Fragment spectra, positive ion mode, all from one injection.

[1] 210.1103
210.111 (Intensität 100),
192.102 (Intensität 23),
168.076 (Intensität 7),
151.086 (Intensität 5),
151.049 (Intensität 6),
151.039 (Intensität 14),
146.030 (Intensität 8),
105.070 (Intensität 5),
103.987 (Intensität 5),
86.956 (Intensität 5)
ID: Composition C9H17NNaO3+; not identified further. Another ion of the same compound would help confirm this. RT 352 s.

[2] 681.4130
681.413 (Intensität 100) C42H58NaO6+ precursor,
663.400 (Intensität 4) C42H56NaO5+,
655.246 (Intensität 2),
621.391 (Intensität 4) C40H54NaO4+,
603.379 (Intensität 12),
589.350 (Intensität 2) C35H50NaO6+,
588.674 (Intensität 2),
527.312 (Intensität 16) C33H44NaO4+,
509.301 (Intensität 3),
449.280 (Intensität 3) C31H38NaO+,
325.211 (Intensität 5),
145.138 (Intensität 2),
109.102 (Intensität 3) C8H13+
ID: Tentatively Fucoxanthin, CC(=O)OC1CC(C)(C)C(=C=CC(C)=CC=CC(C)=CC=CC=C(C)C=CC=C(C)C(=O)CC23OC2(C)CC(O)CC3(C)C)C(C)(O)C1 (C42H58O6, [M+Na]+). Class: Prenol lipids. (p = 0.65). RT 420 s.
Candidates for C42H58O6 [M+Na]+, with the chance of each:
0.65 Fucoxanthin, CC(=O)OC1CC(C)(C)C(=C=CC(C)=CC=CC(C)=CC=CC=C(C)C=CC=C(C)C(=O)CC23OC2(C)CC(O)CC3(C)C)C(C)(O)C1
0.35 not listed

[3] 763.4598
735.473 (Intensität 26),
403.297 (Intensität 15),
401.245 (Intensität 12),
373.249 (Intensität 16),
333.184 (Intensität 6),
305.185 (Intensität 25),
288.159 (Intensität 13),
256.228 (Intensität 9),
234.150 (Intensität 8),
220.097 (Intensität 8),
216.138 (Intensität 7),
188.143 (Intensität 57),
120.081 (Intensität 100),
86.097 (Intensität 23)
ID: Low-mass fragments fit 120.081 C8H10N+, 86.097 C5H12N+. Commonly read as 120.081 (phenylalanine immonium), though other structures fit. Formula: undetermined. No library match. RT 452 s.

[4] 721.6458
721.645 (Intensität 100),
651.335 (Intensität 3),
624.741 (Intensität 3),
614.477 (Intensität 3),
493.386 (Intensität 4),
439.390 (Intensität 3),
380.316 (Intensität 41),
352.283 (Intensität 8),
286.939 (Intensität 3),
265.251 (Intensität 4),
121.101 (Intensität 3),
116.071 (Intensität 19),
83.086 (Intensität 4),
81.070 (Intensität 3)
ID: Low-mass fragments fit 121.101 C9H13+, 116.071 C5H10NO2+, 83.086 C6H11+, 81.070 C6H9+. Formula: undetermined. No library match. RT 453 s.

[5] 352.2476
331.227 (Intensität 4),
210.110 (Intensität 16) C9H17NNaO3+,
194.115 (Intensität 77) C9H17NNaO2+,
180.100 (Intensität 10) C8H15NNaO2+,
165.112 (Intensität 23) C7H17O4+,
164.105 (Intensität 5) C8H15NNaO+,
150.089 (Intensität 26) C7H13NNaO+,
136.073 (Intensität 10) C6H11NNaO+,
122.058 (Intensität 5) C5H9NNaO+,
108.042 (Intensität 6) C4H7NNaO+,
94.026 (Intensität 31) C3H5NNaO+,
81.019 (Intensität 100) CH5O4+
ID: Likely formula C18H35NO4 ([M+Na]+, ion C18H35NNaO4+). (p = 0.78). RT 340 s.
Candidates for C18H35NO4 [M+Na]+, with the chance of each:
0.19 CCCCCCCCC1OOC(CCCCCCCC(N)=O)O1 (in silico)
0.81 not listed

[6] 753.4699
753.464 (Intensität 22) C46H66NaO7+ precursor,
589.401 (Intensität 28) C40H54NaO2+,
199.147 (Intensität 5),
187.058 (Intensität 100) C6H12NaO5+,
171.118 (Intensität 3),
169.101 (Intensität 3),
159.117 (Intensität 5) C12H15+,
145.101 (Intensität 11) C11H13+,
133.101 (Intensität 4) C10H13+,
119.085 (Intensität 10) C9H11+,
109.101 (Intensität 4) C8H13+,
105.070 (Intensität 4),
93.070 (Intensität 6) C7H9+,
81.070 (Intensität 4)
ID: Likely formula C46H66O7 ([M+Na]+, ion C46H66NaO7+). Class: Prenol lipids. (p = 0.71). RT 417 s.
Candidates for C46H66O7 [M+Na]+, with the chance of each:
0.15 Myxoxanthophyll, CC(C=CC=C(C)C=CC=C(C)C=CC(OC1OC(C)C(O)C(O)C1O)C(C)(C)O)=CC=CC=C(C)C=CC=C(C)C=CC1=C(C)CC(O)CC1(C)C
0.85 not listed

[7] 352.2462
222.147 (Intensität 4) C11H21NNaO2+,
210.110 (Intensität 18) C9H17NNaO3+,
194.115 (Intensität 85) C9H17NNaO2+,
192.100 (Intensität 5) C9H15NNaO2+,
180.099 (Intensität 7) C8H15NNaO2+,
165.112 (Intensität 22) C7H17O4+,
152.966 (Intensität 3),
150.089 (Intensität 21) C7H13NNaO+,
136.073 (Intensität 8) C6H11NNaO+,
122.058 (Intensität 6) C5H9NNaO+,
108.042 (Intensität 9) C4H7NNaO+,
94.026 (Intensität 26) C3H5NNaO+,
87.977 (Intensität 5),
81.019 (Intensität 100) CH5O4+
ID: Likely formula C18H35NO4 ([M+Na]+, ion C18H35NNaO4+). (p = 0.78). RT 346 s.
Candidates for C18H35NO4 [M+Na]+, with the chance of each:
0.19 CCCCCCCCC1OOC(CCCCCCCC(N)=O)O1 (in silico)
0.81 not listed

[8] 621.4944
423.421 (Intensität 18) C28H55O2+,
405.409 (Intensität 100),
387.399 (Intensität 53),
137.133 (Intensität 14) C10H17+,
135.117 (Intensität 12) C10H15+,
125.132 (Intensität 14) C9H17+,
123.117 (Intensität 29) C9H15+,
121.101 (Intensität 14) C9H13+,
111.117 (Intensität 37) C8H15+,
109.101 (Intensität 61) C8H13+,
97.101 (Intensität 64) C7H13+,
95.086 (Intensität 76) C7H11+,
83.086 (Intensität 52) C6H11+,
81.070 (Intensität 78) C6H9+
ID: Composition C34H69O9+; not identified further. Class: Fatty Acyls. (p = 0.99). RT 337 s.

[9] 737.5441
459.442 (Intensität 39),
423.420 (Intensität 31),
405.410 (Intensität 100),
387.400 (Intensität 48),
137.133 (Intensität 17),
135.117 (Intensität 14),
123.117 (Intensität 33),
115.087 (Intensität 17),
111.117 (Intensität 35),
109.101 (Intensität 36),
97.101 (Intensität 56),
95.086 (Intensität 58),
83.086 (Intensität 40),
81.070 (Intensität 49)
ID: Low-mass fragments fit 137.133 C10H17+, 135.117 C10H15+, 123.117 C9H15+, 115.087 C5H11N2O+, 111.117 C8H15+, 109.101 C8H13+, 97.101 C7H13+, 95.086 C7H11+, 83.086 C6H11+, 81.070 C6H9+. Tentative formulas, best first: C38H78N2O9P+ (score 0.19, explains 95%). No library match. RT 340 s.

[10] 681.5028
352.247 (Intensität 4),
350.231 (Intensität 6) C18H33NNaO4+,
306.240 (Intensität 10) C17H33NNaO2+,
210.110 (Intensität 23) C9H17NNaO3+,
194.115 (Intensität 100) C9H17NNaO2+,
180.100 (Intensität 14) C8H15NNaO2+,
165.113 (Intensität 38) C7H17O4+,
150.089 (Intensität 18) C7H13NNaO+,
136.074 (Intensität 5) C6H11NNaO+,
124.037 (Intensität 4) C4H7NNaO2+,
122.058 (Intensität 5) C5H9NNaO+,
108.042 (Intensität 4),
94.027 (Intensität 14) C3H5NNaO+,
81.019 (Intensität 67) CH5O4+
ID: Likely formula C18H35NO4 ([2M+Na]+, ion C36H70N2NaO8+). Another ion of the same compound would help confirm this. (p = 0.71). RT 344 s.

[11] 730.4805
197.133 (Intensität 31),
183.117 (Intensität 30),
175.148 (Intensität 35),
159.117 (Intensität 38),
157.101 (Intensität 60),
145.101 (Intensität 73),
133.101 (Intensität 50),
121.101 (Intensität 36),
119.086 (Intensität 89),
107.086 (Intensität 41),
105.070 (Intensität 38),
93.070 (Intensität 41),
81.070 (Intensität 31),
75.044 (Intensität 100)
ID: Low-mass fragments fit 159.117 C12H15+, 157.101 C12H13+, 145.101 C11H13+, 133.101 C10H13+, 121.101 C9H13+, 119.086 C9H11+, 107.086 C8H11+, 105.070 C8H9+, 93.070 C7H9+, 81.070 C6H9+, 75.044 C3H7O2+. Tentative formulas, best first: C42H69NO7P+ (score 0.43, explains 100%). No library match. RT 411 s.

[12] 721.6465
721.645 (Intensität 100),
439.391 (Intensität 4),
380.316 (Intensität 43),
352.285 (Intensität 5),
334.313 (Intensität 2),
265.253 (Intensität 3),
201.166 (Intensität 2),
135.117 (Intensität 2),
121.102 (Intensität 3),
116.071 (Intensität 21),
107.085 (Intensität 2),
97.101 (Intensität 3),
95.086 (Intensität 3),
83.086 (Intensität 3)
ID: Tentative formulas, best first: C44H85N2O5+ (score 0.68, explains 77%). If C44H85N2O5+: main product ions: 380.316 C23H42NO3+, 352.285 C21H38NO3+, 265.253 C18H33O+, 135.117 C10H15+, 121.102 C9H13+, 116.071 C5H10NO2+, 107.085 C8H11+, 97.101 C7H13+, 95.086 C7H11+, 83.086 C6H11+. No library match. RT 458 s.

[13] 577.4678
379.394 (Intensität 55) C26H51O+,
361.384 (Intensität 15),
151.149 (Intensität 6) C11H19+,
137.132 (Intensität 15) C10H17+,
125.133 (Intensität 22) C9H17+,
123.117 (Intensität 26) C9H15+,
111.117 (Intensität 55) C8H15+,
109.101 (Intensität 43) C8H13+,
97.101 (Intensität 100) C7H13+,
95.086 (Intensität 67) C7H11+,
85.101 (Intensität 15) C6H13+,
85.065 (Intensität 6) C5H9O+,
83.086 (Intensität 63) C6H11+,
81.070 (Intensität 48) C6H9+
ID: [M+H]+ of C32H64O8; probably CC(O)CCCCCCCCCCCCCCCCCCCCCC(O)CCOC1OC(CO)C(O)C(O)C1O or a near isomer. Class: Fatty Acyls. (p = 0.77). RT 364 s.
Candidates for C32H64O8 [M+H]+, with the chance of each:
0.77 CC(O)CCCCCCCCCCCCCCCCCCCCCC(O)CCOC1OC(CO)C(O)C(O)C1O
0.23 not listed

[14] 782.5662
782.560 (Intensität 34) C42H82NNaO8P+ precursor,
723.491 (Intensität 32),
715.183 (Intensität 6),
599.501 (Intensität 41) C37H68NaO4+,
577.523 (Intensität 20) C40H67NO+•,
446.908 (Intensität 6),
184.075 (Intensität 7),
146.982 (Intensität 100) C2H5NaO4P+,
135.117 (Intensität 6) C10H15+,
95.086 (Intensität 11) C7H11+,
86.096 (Intensität 37) C5H12N+,
83.085 (Intensität 6) C6H11+,
81.070 (Intensität 9) C6H9+,
75.893 (Intensität 6)
ID: Likely the lipid PC 34:1 (C42H82NO8P, [M+Na]+). (p = 0.76). RT 455 s.

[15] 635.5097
459.441 (Intensität 17) C28H59O4+,
423.419 (Intensität 17) C28H55O2+,
405.409 (Intensität 100),
387.399 (Intensität 50),
137.132 (Intensität 14) C10H17+,
125.133 (Intensität 12) C9H17+,
123.117 (Intensität 31) C9H15+,
121.101 (Intensität 14) C9H13+,
111.117 (Intensität 27) C8H15+,
109.101 (Intensität 42) C8H13+,
97.101 (Intensität 50) C7H13+,
95.086 (Intensität 73) C7H11+,
83.086 (Intensität 39) C6H11+,
81.070 (Intensität 50) C6H9+
ID: Ion formula probably C35H71O9+. (p = 0.78). RT 370 s.

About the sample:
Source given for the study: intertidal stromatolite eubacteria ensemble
Instrument: Q Exactive
Preparation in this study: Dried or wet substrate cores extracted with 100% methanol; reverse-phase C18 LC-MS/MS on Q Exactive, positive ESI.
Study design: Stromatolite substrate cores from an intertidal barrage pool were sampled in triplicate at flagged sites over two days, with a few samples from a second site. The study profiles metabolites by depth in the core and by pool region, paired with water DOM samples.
Time: day 2
Extract: methanol (100%)
Core depth: bottom
Material: stromatolite substrate core
Method: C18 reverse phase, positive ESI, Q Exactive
Setting: Middle of pool
Dataset: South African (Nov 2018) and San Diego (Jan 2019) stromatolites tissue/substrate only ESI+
